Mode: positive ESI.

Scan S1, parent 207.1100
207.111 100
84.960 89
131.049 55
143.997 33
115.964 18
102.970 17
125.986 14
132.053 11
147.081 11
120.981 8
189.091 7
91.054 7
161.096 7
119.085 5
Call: Tentative composition C9H16N2NaO2+. This ion alone may not settle the call. Much of the strong signal is not assigned to this ion. Retention 308 s.

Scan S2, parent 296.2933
296.294 100 [precursor]
209.096 94
69.070 46 [C5H9+]
254.284 39 [C17H36N+ loss of C2H2O]
105.034 39
83.086 38 [C6H11+]
57.070 33 [C4H9+]
97.101 30 [C7H13+]
255.101 27
60.045 22 [C2H6NO+]
95.086 21 [C7H11+]
111.117 21 [C8H15+]
81.070 19 [C6H9+]
55.055 18 [C4H7+]
Call: Tentative composition C19H38NO+. Retention 309 s.

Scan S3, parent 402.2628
131.086 100 [C10H11+]
129.070 68 [C10H9+]
161.096 58 [C11H13O+]
117.070 31 [C9H9+]
91.054 23 [C7H7+]
177.091 12 [C11H13O2+]
105.034 6 [C7H5O+]
141.070 5 [C11H9+]
245.134 5
71.049 5 [C4H7O+]
188.071 4 [C11H10NO2+]
130.073 4
145.065 4 [C10H9O+]
121.065 4
Call: Tentative composition C24H36NO4+. A better scan would help confirm this. Retention 308 s.

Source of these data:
Source: Homo sapiens
MS platform: Q Exactive
Study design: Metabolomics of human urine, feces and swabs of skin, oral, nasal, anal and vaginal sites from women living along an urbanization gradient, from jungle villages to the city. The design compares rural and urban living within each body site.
Sample: extract: methanol; clinical group: healthy; material: urine; method: C18 positive ESI, Q Exactive
Study: Amerindians UrbanizationGradient
